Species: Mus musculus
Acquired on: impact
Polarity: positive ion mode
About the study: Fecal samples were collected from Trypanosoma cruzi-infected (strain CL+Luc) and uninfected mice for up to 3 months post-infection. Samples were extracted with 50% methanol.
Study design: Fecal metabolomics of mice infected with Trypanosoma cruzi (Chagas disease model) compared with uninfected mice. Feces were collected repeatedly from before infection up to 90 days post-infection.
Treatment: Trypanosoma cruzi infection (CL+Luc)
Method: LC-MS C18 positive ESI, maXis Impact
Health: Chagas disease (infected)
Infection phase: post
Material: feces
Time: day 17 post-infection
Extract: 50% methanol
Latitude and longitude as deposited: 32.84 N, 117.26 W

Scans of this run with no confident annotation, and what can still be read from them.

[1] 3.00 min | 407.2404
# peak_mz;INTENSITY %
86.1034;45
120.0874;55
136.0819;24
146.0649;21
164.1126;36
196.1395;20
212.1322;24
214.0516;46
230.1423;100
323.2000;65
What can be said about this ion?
No formula scored well. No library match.

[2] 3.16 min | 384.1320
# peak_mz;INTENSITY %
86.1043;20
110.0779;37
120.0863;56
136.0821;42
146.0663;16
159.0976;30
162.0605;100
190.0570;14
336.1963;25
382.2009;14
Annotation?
Best ion formula, uncertain: C17H22NO9+. This scan alone may not settle the call.

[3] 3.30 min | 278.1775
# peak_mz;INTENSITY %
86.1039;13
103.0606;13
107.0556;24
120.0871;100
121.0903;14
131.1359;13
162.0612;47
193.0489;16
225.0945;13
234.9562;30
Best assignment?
Best ion formula, uncertain: C16H24NO3+. Some main peaks are unassigned, so the spectrum may be mixed.

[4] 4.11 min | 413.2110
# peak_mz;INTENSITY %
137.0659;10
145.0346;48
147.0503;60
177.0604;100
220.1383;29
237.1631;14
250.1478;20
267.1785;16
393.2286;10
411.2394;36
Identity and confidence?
Ion C23H29N2O5+, likely [M+H]+ of C23H28N2O5; structure open. Some main peaks are unassigned, so the spectrum may be mixed.

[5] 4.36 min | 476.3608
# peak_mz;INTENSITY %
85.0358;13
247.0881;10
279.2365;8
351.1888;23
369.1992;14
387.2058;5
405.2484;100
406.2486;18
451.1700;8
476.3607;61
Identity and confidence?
Best ion formula, uncertain: C25H50NO7+. Some main peaks are unassigned, so the spectrum may be mixed.

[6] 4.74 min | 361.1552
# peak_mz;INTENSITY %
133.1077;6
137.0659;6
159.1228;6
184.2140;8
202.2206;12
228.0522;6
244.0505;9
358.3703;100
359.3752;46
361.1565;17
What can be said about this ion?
Ion formula C20H22N2NaO3+; adduct and structure open. This ion alone may not settle the call. Some main peaks are unassigned, so the spectrum may be mixed.

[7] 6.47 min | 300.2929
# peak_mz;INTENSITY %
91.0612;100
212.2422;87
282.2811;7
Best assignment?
Best ion formula, uncertain: C18H38NO2+. This scan alone may not settle the call. Some main peaks are unassigned, so the spectrum may be mixed.
